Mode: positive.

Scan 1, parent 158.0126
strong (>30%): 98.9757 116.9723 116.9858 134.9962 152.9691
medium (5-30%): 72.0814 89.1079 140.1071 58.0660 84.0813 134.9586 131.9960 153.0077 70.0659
Likely inorganic or metal-containing ion. The spectrum may be mixed. Retention 7 s. Collision energy 30.

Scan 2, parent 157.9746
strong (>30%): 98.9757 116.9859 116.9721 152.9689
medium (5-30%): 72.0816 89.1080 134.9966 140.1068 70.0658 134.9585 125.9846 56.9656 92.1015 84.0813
Likely inorganic or metal-containing ion. The spectrum may be mixed. Retention 7 s. Collision energy 30.

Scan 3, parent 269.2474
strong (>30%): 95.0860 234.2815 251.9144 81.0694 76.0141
Tentative composition C17H33O2+. Much of the strong signal is not assigned to this ion. The spectrum may be mixed. Retention 6 s. Collision energy 30.

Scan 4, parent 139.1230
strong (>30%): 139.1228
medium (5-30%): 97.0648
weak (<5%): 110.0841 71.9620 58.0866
Tentative composition C8H15N2+. Retention 6 s. Collision energy 30.

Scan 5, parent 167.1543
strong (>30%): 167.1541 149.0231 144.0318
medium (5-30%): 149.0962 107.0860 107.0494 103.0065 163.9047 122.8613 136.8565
Tentative composition C10H19N2+. The call may need more than this one scan. The spectrum may be mixed. Retention 6 s. Collision energy 30.

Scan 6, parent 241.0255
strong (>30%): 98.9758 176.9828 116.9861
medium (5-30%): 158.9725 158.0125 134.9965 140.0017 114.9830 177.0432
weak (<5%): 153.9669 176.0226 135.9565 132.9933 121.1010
Likely inorganic or metal-containing ion. The spectrum may be mixed. Retention 7 s. Collision energy 30.

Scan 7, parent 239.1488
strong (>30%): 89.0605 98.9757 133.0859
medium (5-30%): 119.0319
Tentatively pentaethylene glycol, OCCOCCOCCOCCOCCO (C10H22O6, [M+H]+). Likely class: Organooxygen compounds. The spectrum may be mixed. Retention 6 s. Collision energy 30.
Structure candidates for C10H22O6 [M+H]+, most likely first: pentaethylene glycol, OCCOCCOCCOCCOCCO (0.68); none of these (0.32)
Peaks: 89.0605 C4H9O2+; 133.0859 C6H13O3+

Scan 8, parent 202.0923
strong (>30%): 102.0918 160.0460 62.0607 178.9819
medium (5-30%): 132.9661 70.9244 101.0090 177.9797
Precursor loses C3H6 to 160.0460. The spectrum may be mixed. Retention 6 s. Collision energy 30.

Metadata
Species: Homo sapiens
Mass spectrometer: Thermo Q Exactive Orbitrap
This injection: method: lipidomics, positive mode; extract: MeOH:MeCN:H2O (5:3:2); material: cultured CD34+-derived reticulocytes
Data set: Complete absence of GLUT1 does not impair human terminal erythroid differentiation
Repository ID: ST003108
